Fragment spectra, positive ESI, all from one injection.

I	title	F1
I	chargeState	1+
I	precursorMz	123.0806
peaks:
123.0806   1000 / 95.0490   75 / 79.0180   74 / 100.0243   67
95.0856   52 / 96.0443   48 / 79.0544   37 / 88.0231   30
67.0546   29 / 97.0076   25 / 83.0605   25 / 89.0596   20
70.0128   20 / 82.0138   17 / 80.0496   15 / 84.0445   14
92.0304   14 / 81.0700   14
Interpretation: C8H11O+; most likely C8H10O as [M+H]+. No structure assigned. Retention time: 92 s.

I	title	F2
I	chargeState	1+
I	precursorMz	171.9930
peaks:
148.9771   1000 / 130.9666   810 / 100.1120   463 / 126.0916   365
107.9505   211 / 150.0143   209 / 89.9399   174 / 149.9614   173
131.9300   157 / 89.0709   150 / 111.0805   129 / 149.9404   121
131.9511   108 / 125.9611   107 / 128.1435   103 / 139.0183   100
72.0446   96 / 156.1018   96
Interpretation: Likely inorganic or metal-containing ion. Estimated probability 0.80. Retention time: 93 s.

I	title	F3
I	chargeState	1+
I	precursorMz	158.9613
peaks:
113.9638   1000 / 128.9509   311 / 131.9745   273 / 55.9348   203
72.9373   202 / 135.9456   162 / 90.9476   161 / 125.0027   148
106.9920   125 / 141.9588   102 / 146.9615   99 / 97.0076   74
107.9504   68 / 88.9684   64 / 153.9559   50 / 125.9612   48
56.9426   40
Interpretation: Likely inorganic or metal-containing ion. Estimated probability 0.80. Retention time: 94 s.

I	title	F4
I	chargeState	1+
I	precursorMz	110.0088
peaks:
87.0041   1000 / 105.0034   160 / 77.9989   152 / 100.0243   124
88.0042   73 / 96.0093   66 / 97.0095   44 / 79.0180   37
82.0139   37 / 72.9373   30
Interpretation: Probably not a sample metabolite as such: magnesium adduct ion, MgC3H4NO2+. Estimated probability 0.94. Retention time: 95 s.

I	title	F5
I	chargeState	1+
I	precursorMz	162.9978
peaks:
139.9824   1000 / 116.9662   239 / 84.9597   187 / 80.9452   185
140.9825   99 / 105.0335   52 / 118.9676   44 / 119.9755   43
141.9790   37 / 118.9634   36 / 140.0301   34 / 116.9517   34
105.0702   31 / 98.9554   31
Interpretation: Likely inorganic or metal-containing ion. Estimated probability 0.80. Retention time: 97 s.

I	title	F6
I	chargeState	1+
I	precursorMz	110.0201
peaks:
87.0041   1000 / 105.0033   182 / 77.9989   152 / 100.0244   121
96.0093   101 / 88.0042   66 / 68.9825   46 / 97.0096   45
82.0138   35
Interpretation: Probably not a sample metabolite as such: magnesium adduct ion, MgC2H4N3O+. Estimated probability 0.91. Retention time: 97 s.

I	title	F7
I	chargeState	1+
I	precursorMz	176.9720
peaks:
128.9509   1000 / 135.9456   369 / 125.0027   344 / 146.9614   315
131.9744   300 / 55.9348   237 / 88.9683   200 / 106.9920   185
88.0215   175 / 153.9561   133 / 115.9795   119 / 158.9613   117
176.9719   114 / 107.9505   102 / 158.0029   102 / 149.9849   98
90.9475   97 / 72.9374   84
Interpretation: Likely inorganic or metal-containing ion. Estimated probability 0.80. Retention time: 101 s.

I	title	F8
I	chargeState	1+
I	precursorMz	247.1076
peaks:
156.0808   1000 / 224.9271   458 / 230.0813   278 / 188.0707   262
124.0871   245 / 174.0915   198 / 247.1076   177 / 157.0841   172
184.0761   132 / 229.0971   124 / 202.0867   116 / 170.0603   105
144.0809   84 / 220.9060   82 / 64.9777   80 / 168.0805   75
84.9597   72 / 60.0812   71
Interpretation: C13H15N2O3+; most likely C13H14N2O3 as [M+H]+. No structure assigned. Estimated probability 0.89. Retention time: 102 s.
Chance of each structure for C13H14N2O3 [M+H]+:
  O=C(O)C1Cc2c([nH]c3ccccc23)C(CO)N1 28%
  N-Acetyltryptophan, CC(=O)NC(Cc1c[nH]c2ccccc12)C(=O)O 4%
  other 68%
Peaks:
  60.0812 C3H10N+ loss of C10H5NO3
  144.0809 C10H10N+ loss of C3H5NO3
  156.0808 C11H10N+ loss of C2H5NO3
  168.0805 C12H10N+ loss of CH5NO3
  170.0603 C11H8NO+ loss of C2H7NO2
  174.0915 C11H12NO+ loss of C2H3NO2
  184.0761 C12H10NO+ loss of CH5NO2
  188.0707 C11H10NO2+ loss of C2H5NO
  202.0867 C12H12NO2+ loss of CH3NO
  229.0971 C13H13N2O2+ loss of H2O
  230.0813 C13H12NO3+ loss of NH3
  247.1076 C13H15N2O3+ (precursor)

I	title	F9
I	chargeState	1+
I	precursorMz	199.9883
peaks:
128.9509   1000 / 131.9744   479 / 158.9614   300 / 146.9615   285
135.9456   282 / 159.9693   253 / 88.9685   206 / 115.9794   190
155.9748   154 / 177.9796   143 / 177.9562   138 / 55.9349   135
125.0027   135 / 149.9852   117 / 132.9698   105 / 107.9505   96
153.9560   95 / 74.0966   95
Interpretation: Likely inorganic or metal-containing ion. Estimated probability 0.80. Retention time: 105 s.

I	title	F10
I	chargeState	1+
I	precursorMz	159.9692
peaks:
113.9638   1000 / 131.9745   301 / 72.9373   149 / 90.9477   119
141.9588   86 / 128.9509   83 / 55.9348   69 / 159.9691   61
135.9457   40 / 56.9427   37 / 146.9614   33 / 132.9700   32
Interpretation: Likely inorganic or metal-containing ion. Estimated probability 0.80. Retention time: 105 s.

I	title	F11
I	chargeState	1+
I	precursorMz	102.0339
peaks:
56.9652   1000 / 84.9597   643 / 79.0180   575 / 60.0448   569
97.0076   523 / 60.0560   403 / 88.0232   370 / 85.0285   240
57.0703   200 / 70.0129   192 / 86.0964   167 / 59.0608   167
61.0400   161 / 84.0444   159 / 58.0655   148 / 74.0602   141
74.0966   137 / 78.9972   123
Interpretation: Unassigned. Retention time: 111 s.

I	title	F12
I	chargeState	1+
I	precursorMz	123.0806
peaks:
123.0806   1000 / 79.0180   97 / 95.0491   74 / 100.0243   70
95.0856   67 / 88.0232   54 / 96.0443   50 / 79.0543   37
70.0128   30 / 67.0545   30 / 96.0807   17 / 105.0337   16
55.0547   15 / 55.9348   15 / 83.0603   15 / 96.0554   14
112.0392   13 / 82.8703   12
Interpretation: C8H11O+; most likely C8H10O as [M+H]+. No structure assigned. Retention time: 113 s.

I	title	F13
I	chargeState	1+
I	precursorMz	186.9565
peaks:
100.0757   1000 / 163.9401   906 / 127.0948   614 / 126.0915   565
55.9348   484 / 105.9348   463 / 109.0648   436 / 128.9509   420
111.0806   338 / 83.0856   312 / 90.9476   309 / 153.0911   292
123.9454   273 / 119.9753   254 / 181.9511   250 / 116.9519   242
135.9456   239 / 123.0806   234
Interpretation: Probably not a sample metabolite as such: iron adduct ion, FeC4H5NO4+. Estimated probability 0.86. Retention time: 114 s.

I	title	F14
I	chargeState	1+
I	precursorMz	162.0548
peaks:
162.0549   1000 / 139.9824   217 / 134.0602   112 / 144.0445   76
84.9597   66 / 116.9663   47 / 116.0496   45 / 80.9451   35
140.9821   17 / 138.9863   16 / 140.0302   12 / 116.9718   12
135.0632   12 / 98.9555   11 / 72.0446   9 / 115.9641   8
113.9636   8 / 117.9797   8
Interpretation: C9H8NO2+; most likely C9H7NO2 as [M+H]+. No structure assigned. Retention time: 115 s.

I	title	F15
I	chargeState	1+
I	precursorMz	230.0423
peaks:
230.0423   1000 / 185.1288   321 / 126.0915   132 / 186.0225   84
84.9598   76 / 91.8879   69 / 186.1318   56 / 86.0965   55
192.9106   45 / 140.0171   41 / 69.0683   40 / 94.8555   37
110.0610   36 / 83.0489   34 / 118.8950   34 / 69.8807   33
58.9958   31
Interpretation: Tentative composition C10H9NNaO4+. Another ion of the same compound would help confirm this. Retention time: 115 s.

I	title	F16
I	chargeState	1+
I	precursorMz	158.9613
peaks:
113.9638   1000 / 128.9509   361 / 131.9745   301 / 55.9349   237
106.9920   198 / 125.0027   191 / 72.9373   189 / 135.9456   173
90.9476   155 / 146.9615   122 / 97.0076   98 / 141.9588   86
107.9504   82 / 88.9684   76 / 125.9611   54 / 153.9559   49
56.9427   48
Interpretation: Likely inorganic or metal-containing ion. Estimated probability 0.80. Retention time: 117 s.

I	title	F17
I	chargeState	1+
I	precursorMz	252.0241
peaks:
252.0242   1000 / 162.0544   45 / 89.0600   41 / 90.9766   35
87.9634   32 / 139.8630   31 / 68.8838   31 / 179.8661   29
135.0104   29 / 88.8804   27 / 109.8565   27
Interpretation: Likely inorganic or metal-containing ion. Estimated probability 0.65. Retention time: 117 s.

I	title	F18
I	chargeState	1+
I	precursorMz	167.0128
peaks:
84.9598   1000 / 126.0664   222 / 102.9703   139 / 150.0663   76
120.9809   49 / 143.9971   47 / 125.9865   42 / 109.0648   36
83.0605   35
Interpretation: Likely inorganic or metal-containing ion. Estimated probability 0.80. Retention time: 119 s.

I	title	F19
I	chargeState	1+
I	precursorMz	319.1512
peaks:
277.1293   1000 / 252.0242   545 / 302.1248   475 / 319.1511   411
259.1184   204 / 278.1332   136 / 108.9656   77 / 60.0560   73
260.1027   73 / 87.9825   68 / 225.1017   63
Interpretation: Tentative composition C14H19N6O3+. Estimated probability 0.77. Retention time: 120 s.
Peaks:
  259.1184 C13H15N4O2+ loss of CH4N2O
  260.1027 C13H14N3O3+ loss of CH5N3
  277.1293 C13H17N4O3+ loss of CH2N2
  302.1248 C14H16N5O3+ loss of NH3
  319.1511 C14H19N6O3+ (precursor)

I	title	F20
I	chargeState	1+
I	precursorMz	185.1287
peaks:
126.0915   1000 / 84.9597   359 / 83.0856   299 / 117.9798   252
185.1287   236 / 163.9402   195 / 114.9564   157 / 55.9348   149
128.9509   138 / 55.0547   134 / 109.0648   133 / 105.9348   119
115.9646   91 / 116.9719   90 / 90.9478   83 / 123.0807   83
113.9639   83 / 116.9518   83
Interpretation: Tentative composition C9H17N2O2+. This scan alone may not settle the call. Estimated probability 0.89. Retention time: 121 s.
Peaks:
  55.0547 C4H7+ loss of C5H10N2O2
  83.0856 C6H11+ loss of C3H6N2O2
  109.0648 C7H9O+ loss of C2H8N2O
  123.0807 C8H11O+ loss of CH6N2O
  126.0915 C7H12NO+ loss of C2H5NO
  185.1287 C9H17N2O2+ (precursor)

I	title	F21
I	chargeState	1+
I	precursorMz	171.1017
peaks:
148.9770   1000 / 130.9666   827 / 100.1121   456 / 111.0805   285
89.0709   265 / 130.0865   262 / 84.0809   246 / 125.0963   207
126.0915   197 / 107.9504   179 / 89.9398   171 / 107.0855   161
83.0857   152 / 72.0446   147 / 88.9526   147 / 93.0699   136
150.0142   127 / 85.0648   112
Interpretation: Precursor loses CH2O2 to 125.0963, C2H4O2 to 111.0805, CH2O2 + H2O to 107.0855. Low-mass fragments fit 130.0865 C6H12NO2+, 126.0915 C7H12NO+, 125.0963 C8H13O+, 111.0805 C7H11O+, 107.0855 C8H11+, 93.0699 C7H9+, 85.0648 C5H9O+, 83.0857 C6H11+. Retention time: 122 s.

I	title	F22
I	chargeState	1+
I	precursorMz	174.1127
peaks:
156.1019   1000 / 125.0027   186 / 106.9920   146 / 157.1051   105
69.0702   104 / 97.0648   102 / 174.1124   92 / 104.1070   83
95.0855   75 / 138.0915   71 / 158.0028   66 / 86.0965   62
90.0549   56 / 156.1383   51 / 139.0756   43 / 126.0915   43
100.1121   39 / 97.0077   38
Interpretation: C8H16NO3+; most likely C8H15NO3 as [M+H]+. No structure assigned. Estimated probability 0.78. Retention time: 122 s.
Peaks:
  69.0702 C5H9+ loss of C3H7NO3
  86.0965 C5H12N+ loss of C3H4O3
  90.0549 C3H8NO2+ loss of C5H8O
  95.0855 C7H11+ loss of CH5NO3
  97.0648 C6H9O+ loss of C2H7NO2
  104.1070 C5H14NO+ loss of C3H2O2
  126.0915 C7H12NO+ loss of CH4O2
  138.0915 C8H12NO+ loss of 2 H2O
  139.0756 C8H11O2+ loss of H2O + NH3
  156.1019 C8H14NO2+ loss of H2O
  174.1124 C8H16NO3+ (precursor)

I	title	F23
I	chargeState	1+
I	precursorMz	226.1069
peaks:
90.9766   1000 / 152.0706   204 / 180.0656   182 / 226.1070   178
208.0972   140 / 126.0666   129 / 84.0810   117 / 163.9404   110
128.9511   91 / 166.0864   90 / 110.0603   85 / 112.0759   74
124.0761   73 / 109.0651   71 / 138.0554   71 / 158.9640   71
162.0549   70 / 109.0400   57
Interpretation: The ion is C11H16NO4+. Some main peaks are unassigned, so the spectrum may be mixed. Retention time: 122 s.

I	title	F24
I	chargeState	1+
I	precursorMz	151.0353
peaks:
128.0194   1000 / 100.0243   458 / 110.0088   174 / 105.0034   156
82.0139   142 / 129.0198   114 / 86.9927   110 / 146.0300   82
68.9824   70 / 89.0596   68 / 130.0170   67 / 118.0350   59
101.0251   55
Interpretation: Probably not a sample metabolite as such: magnesium adduct ion, MgC5H7N2O2+. Estimated probability 0.79. Retention time: 123 s.

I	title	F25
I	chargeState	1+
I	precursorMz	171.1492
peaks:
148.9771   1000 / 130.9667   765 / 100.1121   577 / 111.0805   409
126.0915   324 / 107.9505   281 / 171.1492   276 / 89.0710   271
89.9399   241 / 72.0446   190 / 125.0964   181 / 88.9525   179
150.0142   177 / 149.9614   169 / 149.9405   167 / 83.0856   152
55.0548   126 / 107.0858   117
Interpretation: Tentative composition C9H19N2O+. Some main peaks are unassigned, so the spectrum may be mixed. Retention time: 125 s.

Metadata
Species: Homo sapiens
MS platform: Q Exactive
Preparation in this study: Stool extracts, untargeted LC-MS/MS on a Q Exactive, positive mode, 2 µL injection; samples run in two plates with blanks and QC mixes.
Method: positive mode, Q Exactive
Clinical group: schizophrenia
Material: stool
Project: Schizophrenia and aging study
